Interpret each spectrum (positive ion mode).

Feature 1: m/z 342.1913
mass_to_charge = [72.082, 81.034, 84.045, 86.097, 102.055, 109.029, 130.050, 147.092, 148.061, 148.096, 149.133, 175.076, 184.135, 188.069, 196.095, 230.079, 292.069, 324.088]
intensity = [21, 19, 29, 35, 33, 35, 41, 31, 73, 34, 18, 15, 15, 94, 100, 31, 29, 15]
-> C17H28NO6+; most likely C17H27NO6 as [M+H]+. No structure assigned. Eluted at 615 s.
Fragment ions: m/z 72.082 C4H10N+ | m/z 81.034 C5H5O+ | m/z 84.045 C4H6NO+ | m/z 86.097 C5H12N+ | m/z 102.055 C4H8NO2+ | m/z 109.029 C6H5O2+ | m/z 130.050 C5H8NO3+ | m/z 148.061 C5H10NO4+ | m/z 149.133 C11H17+ | m/z 175.076 C11H11O2+ | m/z 184.135 C10H18NO2+ | m/z 230.079 C10H14O6+•

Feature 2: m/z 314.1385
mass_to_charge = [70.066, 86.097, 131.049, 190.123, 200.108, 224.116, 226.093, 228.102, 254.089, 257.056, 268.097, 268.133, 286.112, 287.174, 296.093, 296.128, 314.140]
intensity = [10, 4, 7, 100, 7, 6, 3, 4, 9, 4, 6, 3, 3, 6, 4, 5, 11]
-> Best ion formula, uncertain: C18H20NO4+. Eluted at 615 s.
Fragment ions: m/z 70.066 C4H8N+ | m/z 131.049 C9H7O+ | m/z 190.123 C12H16NO+ | m/z 200.108 C13H14NO+ | m/z 268.097 C16H14NO3+ (C2H6O lost) | m/z 314.140 C18H20NO4+ precursor

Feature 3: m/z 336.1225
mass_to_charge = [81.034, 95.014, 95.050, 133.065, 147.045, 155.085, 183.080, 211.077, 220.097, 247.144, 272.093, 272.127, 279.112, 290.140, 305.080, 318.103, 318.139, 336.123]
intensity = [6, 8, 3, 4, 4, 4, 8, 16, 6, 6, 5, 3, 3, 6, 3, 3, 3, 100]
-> Best ion formula, uncertain: C20H18NO4+. Another ion of the same compound would help confirm this. Eluted at 616 s.
Fragment ions: m/z 81.034 C5H5O+ | m/z 95.014 C5H3O2+ | m/z 95.050 C6H7O+ | m/z 133.065 C9H9O+ | m/z 147.045 C9H7O2+ | m/z 155.085 C12H11+ | m/z 183.080 C13H11O+ | m/z 211.077 C14H11O2+ | m/z 220.097 C12H14NO3+ | m/z 272.093 C15H14NO4+ (C5H4 lost) | m/z 336.123 C20H18NO4+ precursor

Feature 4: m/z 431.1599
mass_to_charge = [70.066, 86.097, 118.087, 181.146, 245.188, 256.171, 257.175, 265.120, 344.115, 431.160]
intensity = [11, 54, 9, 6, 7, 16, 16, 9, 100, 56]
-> Small ions: 118.087 C5H12NO2+, 86.097 C5H12N+, 70.066 C4H8N+. Possible markers: 86.097 (leucine or isoleucine immonium). No confident formula. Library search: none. Eluted at 616 s.

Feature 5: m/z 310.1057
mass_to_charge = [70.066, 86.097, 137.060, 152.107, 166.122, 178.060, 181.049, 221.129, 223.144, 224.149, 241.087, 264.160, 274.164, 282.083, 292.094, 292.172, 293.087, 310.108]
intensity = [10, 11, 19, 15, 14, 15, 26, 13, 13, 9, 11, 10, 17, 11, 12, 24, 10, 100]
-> Best ion formula, uncertain: C16H17NNaO4+. Another ion of the same compound would help confirm this. Eluted at 617 s.

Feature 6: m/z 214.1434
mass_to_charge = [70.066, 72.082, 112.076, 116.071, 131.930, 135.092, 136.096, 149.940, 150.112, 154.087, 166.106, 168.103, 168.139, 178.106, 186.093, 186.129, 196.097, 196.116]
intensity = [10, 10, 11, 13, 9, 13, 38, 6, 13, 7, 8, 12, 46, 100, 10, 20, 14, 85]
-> Best ion formula, uncertain: C11H20NO3+. Eluted at 617 s.

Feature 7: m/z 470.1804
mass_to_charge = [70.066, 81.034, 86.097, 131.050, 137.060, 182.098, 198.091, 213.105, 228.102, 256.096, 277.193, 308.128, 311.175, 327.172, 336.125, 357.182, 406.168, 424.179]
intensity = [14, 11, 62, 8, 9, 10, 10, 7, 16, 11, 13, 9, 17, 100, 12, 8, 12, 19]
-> Small ions: 86.097 C5H12N+, 81.034 C5H5O+, 70.066 C4H8N+. Possible markers: 86.097 (leucine or isoleucine immonium). No confident formula. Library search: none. Eluted at 617 s.

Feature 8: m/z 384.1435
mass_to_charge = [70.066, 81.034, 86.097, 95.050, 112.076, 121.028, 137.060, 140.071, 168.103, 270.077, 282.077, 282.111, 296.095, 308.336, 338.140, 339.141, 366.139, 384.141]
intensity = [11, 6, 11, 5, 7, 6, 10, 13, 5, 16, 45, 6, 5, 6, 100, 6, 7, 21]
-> Precursor loses CH2O2 to 338.140. Tentative formulas, best first: C21H22NO6+ 0.88. If right, neutral C21H21NO6, [M+H]+. Under C21H22NO6+: assigned ions: 338.140 C20H20NO4+, 282.077 C16H12NO4+, 270.077 C15H12NO4+, 168.103 C9H14NO2+, 140.071 C7H10NO2+, 137.060 C8H9O2+, 121.028 C7H5O2+, 112.076 C6H10NO+, 95.050 C6H7O+, 86.097 C5H12N+, 81.034 C5H5O+, 70.066 C4H8N+. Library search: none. Eluted at 618 s.

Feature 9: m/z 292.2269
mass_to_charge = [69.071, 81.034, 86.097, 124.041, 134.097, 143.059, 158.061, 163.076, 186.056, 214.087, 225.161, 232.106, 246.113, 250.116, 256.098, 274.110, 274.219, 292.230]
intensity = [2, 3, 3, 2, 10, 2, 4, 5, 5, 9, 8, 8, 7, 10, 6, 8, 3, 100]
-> Small ions: 134.097 C9H12N+, 86.097 C5H12N+, 81.034 C5H5O+, 69.071 C5H9+. Possible markers: 86.097 (leucine or isoleucine immonium). No confident formula. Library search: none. Eluted at 619 s.

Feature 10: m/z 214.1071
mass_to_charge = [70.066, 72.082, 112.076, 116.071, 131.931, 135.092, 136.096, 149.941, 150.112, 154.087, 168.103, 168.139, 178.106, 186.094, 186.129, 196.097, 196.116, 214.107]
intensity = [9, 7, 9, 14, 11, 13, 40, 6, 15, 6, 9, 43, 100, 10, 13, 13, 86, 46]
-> Best ion formula, uncertain: C10H16NO4+. Eluted at 619 s.

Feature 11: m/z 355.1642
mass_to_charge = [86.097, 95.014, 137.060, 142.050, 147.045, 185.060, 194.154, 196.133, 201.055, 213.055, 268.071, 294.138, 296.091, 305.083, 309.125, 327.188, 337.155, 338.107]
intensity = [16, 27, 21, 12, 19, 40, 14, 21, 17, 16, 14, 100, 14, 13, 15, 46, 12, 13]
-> Likely calcium adduct ion: CaC14H30NO5Na+. Eluted at 620 s.

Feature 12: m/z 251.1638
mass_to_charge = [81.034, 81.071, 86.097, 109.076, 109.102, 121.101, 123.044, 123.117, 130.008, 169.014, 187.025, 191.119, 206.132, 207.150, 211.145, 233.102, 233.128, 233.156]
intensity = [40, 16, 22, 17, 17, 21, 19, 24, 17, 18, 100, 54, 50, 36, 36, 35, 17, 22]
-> Precursor loses H2O to 233.156. Small ions: 123.117 C9H15+, 123.044 C7H7O2+, 121.101 C9H13+, 109.102 C8H13+, 86.097 C5H12N+, 81.071 C6H9+, 81.034 C5H5O+. Possible markers: 86.097 (leucine or isoleucine immonium). No confident formula. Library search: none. Eluted at 620 s.

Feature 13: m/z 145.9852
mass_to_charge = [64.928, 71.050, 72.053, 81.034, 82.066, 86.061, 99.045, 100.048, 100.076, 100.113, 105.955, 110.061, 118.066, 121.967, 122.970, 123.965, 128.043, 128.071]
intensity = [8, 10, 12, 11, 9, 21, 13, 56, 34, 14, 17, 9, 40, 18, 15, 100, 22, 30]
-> No confident formula. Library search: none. Eluted at 620 s.

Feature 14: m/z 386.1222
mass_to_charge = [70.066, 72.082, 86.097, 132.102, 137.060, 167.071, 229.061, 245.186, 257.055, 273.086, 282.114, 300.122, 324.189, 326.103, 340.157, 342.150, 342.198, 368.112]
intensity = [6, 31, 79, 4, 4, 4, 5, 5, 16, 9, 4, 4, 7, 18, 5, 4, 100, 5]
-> Precursor loses C2H4O2 to 326.103. Small ions: 86.097 C5H12N+, 72.082 C4H10N+, 70.066 C4H8N+. Possible markers: 86.097 (leucine or isoleucine immonium). No confident formula. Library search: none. Eluted at 620 s.

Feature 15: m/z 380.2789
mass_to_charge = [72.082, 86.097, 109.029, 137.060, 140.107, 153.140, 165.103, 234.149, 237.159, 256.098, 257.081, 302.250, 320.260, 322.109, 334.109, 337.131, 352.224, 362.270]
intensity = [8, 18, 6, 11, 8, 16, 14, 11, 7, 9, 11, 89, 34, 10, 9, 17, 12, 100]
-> Precursor loses H2O to 362.270, C2H4O2 to 320.260. Tentative formulas, best first: C22H38NO4+ 0.97. If right, neutral C22H37NO4, [M+H]+. Under C22H38NO4+: fragments: 362.270 C22H36NO3+, 320.260 C20H34NO2+, 302.250 C20H32NO+, 234.149 C14H20NO2+, 140.107 C8H14NO+, 137.060 C8H9O2+, 109.029 C6H5O2+, 86.097 C5H12N+, 72.082 C4H10N+. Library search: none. Eluted at 621 s.

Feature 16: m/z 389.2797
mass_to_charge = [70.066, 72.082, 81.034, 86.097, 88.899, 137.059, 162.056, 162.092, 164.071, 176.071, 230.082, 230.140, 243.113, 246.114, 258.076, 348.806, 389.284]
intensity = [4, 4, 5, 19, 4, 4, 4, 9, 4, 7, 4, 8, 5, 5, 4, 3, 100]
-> Small ions: 86.097 C5H12N+, 81.034 C5H5O+, 72.082 C4H10N+, 70.066 C4H8N+. Possible markers: 86.097 (leucine or isoleucine immonium), 70.066 (proline immonium). No confident formula. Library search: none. Eluted at 621 s.

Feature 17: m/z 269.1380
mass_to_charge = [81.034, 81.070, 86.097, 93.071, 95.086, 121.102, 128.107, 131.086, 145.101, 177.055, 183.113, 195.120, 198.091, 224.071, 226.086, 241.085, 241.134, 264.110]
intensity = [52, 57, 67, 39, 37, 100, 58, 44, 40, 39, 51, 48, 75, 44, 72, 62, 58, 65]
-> Small ions: 145.101 C11H13+, 131.086 C10H11+, 128.107 C7H14NO+, 121.102 C9H13+, 95.086 C7H11+, 93.071 C7H9+, 86.097 C5H12N+, 81.070 C6H9+, 81.034 C5H5O+. Possible markers: 86.097 (leucine or isoleucine immonium). No confident formula. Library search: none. Eluted at 621 s.

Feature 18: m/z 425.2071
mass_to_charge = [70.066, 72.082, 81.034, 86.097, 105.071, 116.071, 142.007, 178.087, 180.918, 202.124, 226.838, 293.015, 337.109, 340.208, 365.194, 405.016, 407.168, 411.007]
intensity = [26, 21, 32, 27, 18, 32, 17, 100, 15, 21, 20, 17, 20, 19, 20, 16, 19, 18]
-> Small ions: 116.071 C5H10NO2+, 86.097 C5H12N+, 81.034 C5H5O+, 72.082 C4H10N+, 70.066 C4H8N+. Possible markers: 86.097 (leucine or isoleucine immonium), 70.066 (proline immonium). No confident formula. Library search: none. Eluted at 622 s.

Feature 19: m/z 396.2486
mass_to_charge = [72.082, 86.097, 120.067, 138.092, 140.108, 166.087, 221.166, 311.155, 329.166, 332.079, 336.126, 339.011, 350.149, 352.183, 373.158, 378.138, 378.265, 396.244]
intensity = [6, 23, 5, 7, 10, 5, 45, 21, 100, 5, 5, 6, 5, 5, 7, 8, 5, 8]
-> Small ions: 140.108 C8H14NO+, 138.092 C8H12NO+, 86.097 C5H12N+, 72.082 C4H10N+. Possible markers: 86.097 (leucine or isoleucine immonium). No confident formula. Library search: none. Eluted at 622 s.

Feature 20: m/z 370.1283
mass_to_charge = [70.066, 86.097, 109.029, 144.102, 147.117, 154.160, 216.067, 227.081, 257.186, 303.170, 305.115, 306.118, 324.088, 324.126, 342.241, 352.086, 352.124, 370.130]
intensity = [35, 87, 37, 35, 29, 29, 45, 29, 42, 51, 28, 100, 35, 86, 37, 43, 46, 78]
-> Precursor loses C2H6O to 324.088. Small ions: 154.160 C10H20N+, 147.117 C11H15+, 109.029 C6H5O2+, 86.097 C5H12N+. Possible markers: 86.097 (leucine or isoleucine immonium). No confident formula. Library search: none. Eluted at 622 s.

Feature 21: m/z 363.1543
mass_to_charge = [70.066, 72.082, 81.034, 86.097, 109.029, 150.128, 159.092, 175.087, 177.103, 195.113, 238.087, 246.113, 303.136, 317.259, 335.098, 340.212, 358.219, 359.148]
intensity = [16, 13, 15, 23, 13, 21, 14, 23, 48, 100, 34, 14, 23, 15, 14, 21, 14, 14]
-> Best ion formula, uncertain: C18H23N2O6+. Another ion of the same compound would help confirm this. Eluted at 624 s.
Fragment ions: m/z 70.066 C4H8N+ | m/z 72.082 C4H10N+ | m/z 81.034 C5H5O+ | m/z 86.097 C5H12N+ | m/z 109.029 C6H5O2+ | m/z 150.128 C10H16N+ | m/z 159.092 C10H11N2+ | m/z 175.087 C10H11N2O+ | m/z 177.103 C10H13N2O+ | m/z 195.113 C10H15N2O2+ | m/z 238.087 C15H12NO2+ | m/z 246.113 C14H16NO3+ | m/z 303.136 C16H19N2O4+ (C2H4O2 lost)

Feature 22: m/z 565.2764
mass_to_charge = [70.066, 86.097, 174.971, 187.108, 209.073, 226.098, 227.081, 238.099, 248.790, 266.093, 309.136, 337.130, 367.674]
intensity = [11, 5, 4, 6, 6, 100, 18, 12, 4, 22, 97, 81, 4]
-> Small ions: 86.097 C5H12N+, 70.066 C4H8N+. No confident formula. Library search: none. Eluted at 625 s.

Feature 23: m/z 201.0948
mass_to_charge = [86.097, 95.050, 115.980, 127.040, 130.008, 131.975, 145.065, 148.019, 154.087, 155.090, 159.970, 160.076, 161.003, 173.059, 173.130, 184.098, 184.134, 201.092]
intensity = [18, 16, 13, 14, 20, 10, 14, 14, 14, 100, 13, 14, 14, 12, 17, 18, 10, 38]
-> Ion formula C9H14NO4+; adduct and structure open. What was isolated is the M+1 isotope of that ion. Eluted at 625 s.

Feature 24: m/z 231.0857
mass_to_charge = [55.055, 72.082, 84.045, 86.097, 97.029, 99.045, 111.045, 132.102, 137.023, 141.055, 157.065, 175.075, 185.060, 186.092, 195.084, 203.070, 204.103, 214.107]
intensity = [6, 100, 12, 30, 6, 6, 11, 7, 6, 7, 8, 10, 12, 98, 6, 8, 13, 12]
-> Small ions: 141.055 C7H9O3+, 111.045 C6H7O2+, 99.045 C5H7O2+, 97.029 C5H5O2+, 84.045 C4H6NO+, 72.082 C4H10N+, 55.055 C4H7+. No confident formula. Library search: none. Eluted at 625 s.

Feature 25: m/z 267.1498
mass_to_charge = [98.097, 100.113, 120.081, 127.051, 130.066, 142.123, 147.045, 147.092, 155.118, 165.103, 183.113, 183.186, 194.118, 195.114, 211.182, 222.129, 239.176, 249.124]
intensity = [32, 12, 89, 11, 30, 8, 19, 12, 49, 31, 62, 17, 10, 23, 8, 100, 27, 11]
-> Precursor loses CH3NO to 222.129. Small ions: 147.092 C9H11N2+, 142.123 C8H16NO+, 130.066 C9H8N+, 120.081 C8H10N+, 100.113 C6H14N+, 98.097 C6H12N+. Possible markers: 130.066 (indole methylene), 120.081 (phenylalanine immonium). No confident formula. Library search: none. Eluted at 625 s.

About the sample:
Source given for the study: cereal vinegar sediment (food)
Acquired on: Q Exactive HF-X
Preparation in this study: 100 mg sediment extracted with 80% methanol containing 2-chlorophenylalanine, bead grinding, ultrasonication, centrifugation, 0.22 um filtration. Vanquish UHPLC, HSS T3 column, Q Exactive HF-X, positive mode, DDA HCD.
Method: positive mode, HSS T3, Q Exactive HF-X
Extract: 80% methanol
Material: cereal vinegar sediment
Dataset: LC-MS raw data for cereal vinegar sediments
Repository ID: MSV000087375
